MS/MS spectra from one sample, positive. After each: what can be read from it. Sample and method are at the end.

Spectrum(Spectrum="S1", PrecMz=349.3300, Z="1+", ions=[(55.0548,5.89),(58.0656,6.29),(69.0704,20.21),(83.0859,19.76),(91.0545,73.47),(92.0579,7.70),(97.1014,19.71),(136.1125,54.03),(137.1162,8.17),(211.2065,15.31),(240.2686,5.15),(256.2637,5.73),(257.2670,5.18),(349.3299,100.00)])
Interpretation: Ion formula probably C23H42NO+. The selected precursor is its M+1 isotope peak. Confidence 0.68. Elutes at 5.8 min.

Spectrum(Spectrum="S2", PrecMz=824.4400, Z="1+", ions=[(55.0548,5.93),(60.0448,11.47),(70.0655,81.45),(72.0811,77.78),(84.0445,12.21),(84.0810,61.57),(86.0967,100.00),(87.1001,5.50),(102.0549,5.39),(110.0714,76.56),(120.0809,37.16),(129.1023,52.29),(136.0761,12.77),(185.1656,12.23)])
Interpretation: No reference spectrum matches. No confident formula. Fragments with one fitting formula: 136.0761 C8H10NO+, 129.1023 C6H13N2O+, 120.0809 C8H10N+, 110.0714 C5H8N3+, 102.0549 C4H8NO2+, 86.0967 C5H12N+, 84.0810 C5H10N+, 84.0445 C4H6NO+, 72.0811 C4H10N+, 70.0655 C4H8N+, 60.0448 C2H6NO+, 55.0548 C4H7+. Elutes at 4.5 min.

Spectrum(Spectrum="S3", PrecMz=313.0297, Z="1+", ions=[(120.9660,22.02),(146.1161,5.24),(154.9420,19.82),(172.9528,21.00),(197.9516,7.52),(215.0519,6.40),(215.9633,5.82),(222.9826,6.30),(232.8899,5.29),(232.9193,6.38),(264.0006,5.85),(277.0088,20.42),(295.0193,81.93,"C7H13NaO9P+ loss of H2O"),(313.0305,100.00,"C7H15NaO10P+ precursor")])
Interpretation: C7H15NaO10P+; most likely C7H15O10P as [M+Na]+. No structure assigned. Confidence 0.71. Elutes at 0.3 min.
Ranked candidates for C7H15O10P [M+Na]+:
  glycero-manno-heptose 7-phosphate, O=P(O)(O)OCC(O)C1OC(O)C(O)C(O)C1O (0.30)
  glycero-manno-heptose 1-phosphate, O=P(O)(O)OC1OC(C(O)CO)C(O)C(O)C1O (0.12)
  O=P(O)(O)OC1C(O)C(O)OC(C(O)CO)C1O (0.04)
  GPH, O=P(O)(O)OC1C(O)C(O)C(O)OC1C(O)CO (0.03)
  O=P(O)(O)OCC(O)C1OC(O)(CO)C(O)C1O (0.03)
  not listed (0.48)

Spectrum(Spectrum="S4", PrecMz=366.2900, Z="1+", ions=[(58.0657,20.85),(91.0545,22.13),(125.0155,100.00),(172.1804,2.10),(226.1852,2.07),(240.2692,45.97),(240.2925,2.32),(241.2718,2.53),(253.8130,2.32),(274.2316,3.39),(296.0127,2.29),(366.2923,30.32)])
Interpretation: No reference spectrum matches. No confident formula. Fragments with one fitting formula: 91.0545 C7H7+, 58.0657 C3H8N+. Elutes at 7.0 min.

Spectrum(Spectrum="S5", PrecMz=377.2070, Z="1+", ions=[(55.0548,8.29,"C4H7+"),(58.0657,20.89),(69.0703,20.92,"C5H9+"),(83.0857,23.31,"C6H11+"),(91.0543,100.00,"C7H7+"),(92.0578,7.59),(97.1014,27.97,"C7H13+"),(136.1123,55.76),(137.1156,7.36),(239.2364,8.14),(268.3005,9.33),(284.2939,7.61),(337.2080,8.61),(377.2067,44.85,"C16H35NaO6P+ precursor")])
Interpretation: C16H35NaO6P+; most likely C16H35O6P as [M+Na]+. No structure assigned. Another ion of the same compound would help confirm this. Confidence 0.84. Elutes at 6.4 min.

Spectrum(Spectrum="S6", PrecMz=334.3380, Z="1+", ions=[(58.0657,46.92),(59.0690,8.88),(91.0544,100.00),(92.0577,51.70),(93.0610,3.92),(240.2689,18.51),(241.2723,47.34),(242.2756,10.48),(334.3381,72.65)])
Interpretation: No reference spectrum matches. No confident formula. Fragments with one fitting formula: 91.0544 C7H7+, 58.0657 C3H8N+. Elutes at 6.8 min.

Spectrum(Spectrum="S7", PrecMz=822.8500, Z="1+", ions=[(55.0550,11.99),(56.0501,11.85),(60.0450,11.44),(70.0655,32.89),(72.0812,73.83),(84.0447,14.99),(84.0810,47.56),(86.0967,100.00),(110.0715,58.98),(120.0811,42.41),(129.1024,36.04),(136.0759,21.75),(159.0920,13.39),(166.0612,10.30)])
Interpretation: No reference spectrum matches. No confident formula. Fragments with one fitting formula: 159.0920 C10H11N2+, 136.0759 C8H10NO+, 129.1024 C6H13N2O+, 120.0811 C8H10N+, 110.0715 C5H8N3+, 86.0967 C5H12N+, 84.0810 C5H10N+, 84.0447 C4H6NO+, 72.0812 C4H10N+, 70.0655 C4H8N+, 60.0450 C2H6NO+, 56.0501 C3H6N+. Elutes at 4.7 min.

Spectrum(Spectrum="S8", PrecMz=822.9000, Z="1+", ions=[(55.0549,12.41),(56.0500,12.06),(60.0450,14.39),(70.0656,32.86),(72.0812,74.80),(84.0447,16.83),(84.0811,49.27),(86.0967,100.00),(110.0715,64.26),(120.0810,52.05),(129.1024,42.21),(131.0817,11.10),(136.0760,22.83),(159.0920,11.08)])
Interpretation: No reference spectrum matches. No confident formula. Fragments with one fitting formula: 159.0920 C10H11N2+, 136.0760 C8H10NO+, 131.0817 C5H11N2O2+, 129.1024 C6H13N2O+, 120.0810 C8H10N+, 110.0715 C5H8N3+, 86.0967 C5H12N+, 84.0811 C5H10N+, 84.0447 C4H6NO+, 72.0812 C4H10N+, 70.0656 C4H8N+, 60.0450 C2H6NO+, 56.0500 C3H6N+, 55.0549 C4H7+. Elutes at 4.6 min.

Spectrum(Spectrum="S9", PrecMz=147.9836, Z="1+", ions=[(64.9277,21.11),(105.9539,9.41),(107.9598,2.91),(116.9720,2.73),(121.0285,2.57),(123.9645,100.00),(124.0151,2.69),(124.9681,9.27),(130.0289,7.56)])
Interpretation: Reads as inorganic or metal-containing ion. Confidence 0.80. Elutes at 7.4 min.

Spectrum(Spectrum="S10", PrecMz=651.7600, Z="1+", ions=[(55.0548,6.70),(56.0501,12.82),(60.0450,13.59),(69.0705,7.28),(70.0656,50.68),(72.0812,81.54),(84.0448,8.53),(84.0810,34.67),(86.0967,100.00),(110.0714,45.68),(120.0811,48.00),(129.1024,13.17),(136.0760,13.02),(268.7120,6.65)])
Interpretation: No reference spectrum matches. No confident formula. Fragments with one fitting formula: 136.0760 C8H10NO+, 129.1024 C6H13N2O+, 120.0811 C8H10N+, 110.0714 C5H8N3+, 86.0967 C5H12N+, 84.0810 C5H10N+, 84.0448 C4H6NO+, 72.0812 C4H10N+, 70.0656 C4H8N+, 69.0705 C5H9+, 60.0450 C2H6NO+, 56.0501 C3H6N+, 55.0548 C4H7+. Elutes at 4.7 min.

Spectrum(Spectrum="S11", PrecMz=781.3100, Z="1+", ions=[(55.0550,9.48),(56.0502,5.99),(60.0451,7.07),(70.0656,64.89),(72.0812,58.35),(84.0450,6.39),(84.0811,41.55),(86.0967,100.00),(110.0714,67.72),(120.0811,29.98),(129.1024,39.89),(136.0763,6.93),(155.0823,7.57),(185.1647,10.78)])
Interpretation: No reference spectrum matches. No confident formula. Fragments with one fitting formula: 155.0823 C7H11N2O2+, 136.0763 C8H10NO+, 129.1024 C6H13N2O+, 120.0811 C8H10N+, 110.0714 C5H8N3+, 86.0967 C5H12N+, 84.0811 C5H10N+, 84.0450 C4H6NO+, 72.0812 C4H10N+, 70.0656 C4H8N+, 56.0502 C3H6N+. Elutes at 4.5 min.

Spectrum(Spectrum="S12", PrecMz=346.3477, Z="1+", ions=[(72.0812,31.35,"C4H10N+"),(91.0544,46.07,"C7H7+"),(123.1166,3.85,"C9H15+"),(147.0858,3.50),(188.0574,3.67),(227.1664,3.60),(254.2853,39.84,"C17H36N+ loss of C7H8"),(308.2659,4.07),(320.2187,3.90),(346.3475,100.00,"C24H44N+ precursor")])
Interpretation: C24H44N+; most likely C24H44N as [M]+. No structure assigned. Likely class: Benzene and substituted derivatives. Confidence 0.81. Elutes at 7.1 min.
Ranked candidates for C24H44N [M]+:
  benzyl-ethyl-methyl-tetradecylazanium, CCCCCCCCCCCCCC[N+](C)(CC)Cc1ccccc1 (0.48)
  benzyl-dimethyl-pentadecylazanium, CCCCCCCCCCCCCCC[N+](C)(C)Cc1ccccc1 (0.08)
  not listed (0.44)

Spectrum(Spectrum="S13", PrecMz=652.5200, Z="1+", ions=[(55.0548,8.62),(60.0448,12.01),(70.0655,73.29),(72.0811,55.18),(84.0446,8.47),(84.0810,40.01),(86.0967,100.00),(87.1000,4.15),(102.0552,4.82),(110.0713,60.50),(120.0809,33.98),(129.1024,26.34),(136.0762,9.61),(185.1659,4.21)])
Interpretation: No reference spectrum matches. No confident formula. Fragments with one fitting formula: 136.0762 C8H10NO+, 129.1024 C6H13N2O+, 120.0809 C8H10N+, 110.0713 C5H8N3+, 86.0967 C5H12N+, 84.0810 C5H10N+, 84.0446 C4H6NO+, 72.0811 C4H10N+, 70.0655 C4H8N+, 60.0448 C2H6NO+, 55.0548 C4H7+. Elutes at 4.5 min.

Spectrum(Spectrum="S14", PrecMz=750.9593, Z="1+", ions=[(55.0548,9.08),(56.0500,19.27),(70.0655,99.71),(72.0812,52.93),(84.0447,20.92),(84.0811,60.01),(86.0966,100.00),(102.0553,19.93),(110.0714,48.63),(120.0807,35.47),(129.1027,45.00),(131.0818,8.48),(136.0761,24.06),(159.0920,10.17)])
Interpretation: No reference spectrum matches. No confident formula. Fragments with one fitting formula: 159.0920 C10H11N2+, 136.0761 C8H10NO+, 131.0818 C5H11N2O2+, 129.1027 C6H13N2O+, 120.0807 C8H10N+, 110.0714 C5H8N3+, 102.0553 C4H8NO2+, 86.0966 C5H12N+, 84.0811 C5H10N+, 84.0447 C4H6NO+, 72.0812 C4H10N+, 70.0655 C4H8N+, 56.0500 C3H6N+, 55.0548 C4H7+. Elutes at 4.6 min.

Spectrum(Spectrum="S15", PrecMz=313.1436, Z="1+", ions=[(57.0705,54.55,"C4H9+"),(71.0859,26.29,"C5H11+"),(83.0860,16.28,"C6H11+"),(84.9599,12.70),(85.1015,27.42,"C6H13+"),(91.0543,100.00,"C7H7+"),(95.0859,13.16,"C7H11+"),(103.0121,10.83),(113.9638,22.55),(149.0235,49.70,"C8H5O3+ loss of C11H16O"),(192.9106,23.37),(248.9012,58.99),(266.9123,17.17),(295.0784,10.39)])
Interpretation: [M+H]+ of C19H20O4; probably Benzyl butyl phthalate, CCCCOC(=O)c1ccccc1C(=O)OCc1ccccc1 or a near isomer. Likely class: Benzene and substituted derivatives. Confidence 0.90. Elutes at 6.7 min.
Ranked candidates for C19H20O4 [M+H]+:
  Benzyl butyl phthalate, CCCCOC(=O)c1ccccc1C(=O)OCc1ccccc1 (0.34)
  not listed (0.66)

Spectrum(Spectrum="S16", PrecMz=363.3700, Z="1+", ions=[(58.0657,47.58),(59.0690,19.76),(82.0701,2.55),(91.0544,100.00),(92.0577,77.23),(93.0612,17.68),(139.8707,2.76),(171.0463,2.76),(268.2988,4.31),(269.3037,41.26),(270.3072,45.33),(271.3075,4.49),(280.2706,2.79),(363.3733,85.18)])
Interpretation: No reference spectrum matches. No confident formula. Fragments with one fitting formula: 91.0544 C7H7+, 58.0657 C3H8N+. Elutes at 7.7 min.

Spectrum(Spectrum="S17", PrecMz=320.2947, Z="1+", ions=[(58.0657,34.89,"C3H8N+"),(72.0810,4.37,"C4H10N+"),(91.0544,36.82,"C7H7+"),(92.0577,1.07),(157.8084,0.78),(184.1786,1.22),(212.2376,4.45,"C14H30N+ loss of C7H8O"),(228.2328,3.12,"C14H30NO+ loss of C7H8"),(320.2949,100.00,"C21H38NO+ precursor")])
Interpretation: C21H38NO+; most likely C21H38NO as [M]+. No structure assigned. Likely class: Benzene and substituted derivatives. Confidence 0.93. Elutes at 5.3 min.
Ranked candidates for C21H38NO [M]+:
  benzyl-(2-hydroxydodecyl)-dimethylazanium, CCCCCCCCCCC(O)C[N+](C)(C)Cc1ccccc1 (0.30)
  benzyl-(3-hydroxydodecyl)-dimethylazanium, CCCCCCCCCC(O)CC[N+](C)(C)Cc1ccccc1 (0.06)
  not listed (0.64)

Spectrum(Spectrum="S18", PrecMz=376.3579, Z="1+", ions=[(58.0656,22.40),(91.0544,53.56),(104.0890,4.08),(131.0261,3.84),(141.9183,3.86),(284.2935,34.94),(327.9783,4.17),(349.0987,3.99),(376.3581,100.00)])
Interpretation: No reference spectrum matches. No confident formula. Fragments with one fitting formula: 91.0544 C7H7+, 58.0656 C3H8N+. Elutes at 5.7 min.

Spectrum(Spectrum="S19", PrecMz=411.1729, Z="1+", ions=[(60.0149,2.05),(63.9399,2.22),(64.0637,2.19),(113.0001,5.01,"CH6O4P+"),(114.8876,2.49),(233.0363,3.41),(327.0784,100.00,"C18H16O4P+ loss of C6H12"),(328.0806,6.10),(337.1841,10.31),(369.1255,61.04,"C21H22O4P+ loss of C3H6"),(370.1283,11.95),(411.1701,5.58,"C24H28O4P+ precursor")])
Interpretation: C24H28O4P+; most likely C24H27O4P as [M+H]+. No structure assigned. Likely class: Organic phosphoric acids and derivatives. Confidence 0.98. Elutes at 7.9 min.
Ranked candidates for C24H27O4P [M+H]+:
  Bis(2-isopropylphenyl) phenyl phosphate, CC(C)c1ccccc1OP(=O)(Oc1ccccc1)Oc1ccccc1C(C)C (0.18)
  not listed (0.82)

Spectrum(Spectrum="S20", PrecMz=366.2900, Z="1+", ions=[(58.0657,16.50,"C3H8N+"),(91.0543,53.61,"C7H7+"),(102.8917,3.58),(105.9286,3.31),(127.1035,3.48),(141.1572,4.61),(238.2541,21.55,"C16H32N+ loss of C7H9Cl"),(274.2299,5.18,"C16H33ClN+ loss of C7H8"),(325.1332,4.17),(330.3154,64.89,"C23H40N+ loss of HCl"),(331.3190,5.62),(366.2930,100.00,"C23H41ClN+ precursor")])
Interpretation: Ion formula probably C23H41ClN+. Confidence 0.79. Elutes at 6.5 min.

Spectrum(Spectrum="S21", PrecMz=276.2321, Z="1+", ions=[(57.0704,9.73,"C4H9+"),(71.0858,10.96,"C5H11+"),(85.1014,7.31,"C6H13+ loss of C12H17NO"),(94.0652,9.49,"C6H8N+ loss of C12H22O"),(136.0759,100.00,"C8H10NO+ loss of C10H20"),(236.1987,2.04),(276.2317,19.19,"C18H30NO+ precursor")])
Interpretation: C18H30NO+; most likely C18H29NO as [M+H]+. No structure assigned. Confidence 0.75. Elutes at 7.1 min.

Spectrum(Spectrum="S22", PrecMz=528.4100, Z="1+", ions=[(57.0706,10.39,"C4H9+"),(59.9625,3.82),(62.0608,4.57),(67.0547,4.55,"C5H7+"),(71.0858,16.28,"C5H11+"),(74.9302,4.72),(85.1014,18.96,"C6H13+"),(89.0598,100.00,"C4H9O2+"),(133.0863,39.43,"C6H13O3+"),(135.8679,4.78),(177.1127,10.25,"C8H17O4+"),(328.1058,5.09)])
Interpretation: [M+NH4]+ of C26H54O9; a weak lead is CCCCCCCCCCOCCOCCOCCOCCOCCOCCOCCOCCO or something close to it. Likely class: Organooxygen compounds. Confidence 0.69. Elutes at 6.3 min.
Ranked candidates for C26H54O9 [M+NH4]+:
  CCCCCCCCCCOCCOCCOCCOCCOCCOCCOCCOCCO (0.69)
  not listed (0.31)

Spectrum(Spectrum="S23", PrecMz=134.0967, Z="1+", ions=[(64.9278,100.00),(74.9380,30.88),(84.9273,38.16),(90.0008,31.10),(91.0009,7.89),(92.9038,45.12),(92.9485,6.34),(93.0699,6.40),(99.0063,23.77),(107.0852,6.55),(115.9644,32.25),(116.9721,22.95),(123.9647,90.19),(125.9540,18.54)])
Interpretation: Ion formula probably C9H12N+. This spectrum alone may not be enough to confirm it. Some main peaks are unassigned, so the spectrum may be mixed. Elutes at 6.9 min.

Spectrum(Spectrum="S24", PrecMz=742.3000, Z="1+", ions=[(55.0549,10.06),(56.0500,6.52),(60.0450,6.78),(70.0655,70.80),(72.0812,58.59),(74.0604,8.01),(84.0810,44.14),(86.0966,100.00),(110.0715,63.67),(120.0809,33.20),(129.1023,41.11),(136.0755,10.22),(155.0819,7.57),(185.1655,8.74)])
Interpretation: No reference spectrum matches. Formula candidates: C28H48N5O18+ (score 0.62, explains 94%). The first would be C28H47N5O18 as [M+H]+. If C28H48N5O18+: fragments: 185.1655 C10H21N2O+, 155.0819 C7H11N2O2+, 136.0755 C8H10NO+, 129.1023 C6H13N2O+, 120.0809 C8H10N+, 110.0715 C5H8N3+, 86.0966 C5H12N+, 84.0810 C5H10N+, 74.0604 C3H8NO+, 72.0812 C4H10N+, 70.0655 C4H8N+, 60.0450 C2H6NO+, 56.0500 C3H6N+, 55.0549 C4H7+. Elutes at 4.4 min.

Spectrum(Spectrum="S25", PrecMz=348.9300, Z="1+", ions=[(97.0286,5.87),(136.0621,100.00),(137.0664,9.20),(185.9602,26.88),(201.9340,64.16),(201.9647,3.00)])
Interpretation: Reads as inorganic or metal-containing ion. Confidence 0.80. Elutes at 0.3 min.

Spectrum(Spectrum="S26", PrecMz=532.3849, Z="1+", ions=[(57.0525,6.67),(57.0704,42.48,"C4H9+"),(89.0599,100.00),(103.0393,14.05,"C4H7O3+"),(121.0650,38.79,"C8H9O+"),(133.0859,63.13),(147.0808,8.06,"C10H11O+"),(165.0918,28.32,"C10H13O2+"),(177.1121,7.31),(233.1906,33.91,"C16H25O+"),(277.2166,37.45,"C18H29O2+"),(302.3153,7.82),(459.1444,8.65)])
Interpretation: Likely CC(C)(C)CC(C)(C)c1ccc(OCCOCCOCCOCCOCCOCCOCCO)cc1 (C28H50O8, [M+NH4]+). Likely class: Benzene and substituted derivatives. Confidence 0.78. Elutes at 6.5 min.
Ranked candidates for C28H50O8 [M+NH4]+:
  CC(C)(C)CC(C)(C)c1ccc(OCCOCCOCCOCCOCCOCCOCCO)cc1 (0.78)
  not listed (0.22)

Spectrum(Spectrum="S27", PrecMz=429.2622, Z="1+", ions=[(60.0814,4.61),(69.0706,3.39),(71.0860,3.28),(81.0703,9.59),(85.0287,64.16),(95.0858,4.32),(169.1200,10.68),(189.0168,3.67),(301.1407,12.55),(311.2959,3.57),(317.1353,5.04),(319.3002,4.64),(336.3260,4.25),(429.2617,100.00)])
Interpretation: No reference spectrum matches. Formula candidates: C24H38NaO5+ (score 0.25, explains 75%). Fragments with one fitting formula: 95.0858 C7H11+, 85.0287 C4H5O2+, 81.0703 C6H9+, 71.0860 C5H11+, 69.0706 C5H9+, 60.0814 C3H10N+. Elutes at 7.5 min.

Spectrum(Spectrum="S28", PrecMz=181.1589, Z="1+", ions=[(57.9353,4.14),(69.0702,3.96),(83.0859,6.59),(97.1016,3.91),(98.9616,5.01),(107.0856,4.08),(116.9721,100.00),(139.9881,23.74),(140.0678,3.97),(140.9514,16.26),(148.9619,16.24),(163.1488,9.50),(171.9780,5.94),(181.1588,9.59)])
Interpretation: Composition C12H21O+; not identified further. Some main peaks are unassigned, so the spectrum may be mixed. Elutes at 4.0 min.

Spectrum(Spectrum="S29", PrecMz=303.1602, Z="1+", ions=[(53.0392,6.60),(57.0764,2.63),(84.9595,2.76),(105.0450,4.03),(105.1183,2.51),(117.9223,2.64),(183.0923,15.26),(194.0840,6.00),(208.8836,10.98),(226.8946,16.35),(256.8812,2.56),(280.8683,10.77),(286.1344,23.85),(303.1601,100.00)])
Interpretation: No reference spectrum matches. No confident formula. Losses from the precursor: NH3 to 286.1344. Fragments with one fitting formula: 105.0450 C6H5N2+, 53.0392 C4H5+. Elutes at 4.7 min.

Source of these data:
Source: Mus musculus
MS platform: Q Exactive
Sex: female
Extract: methanol-water (1:1)
Method: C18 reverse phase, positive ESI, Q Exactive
Material: uterus
Title: ABX 3D Mouse Plates 17-21
MassIVE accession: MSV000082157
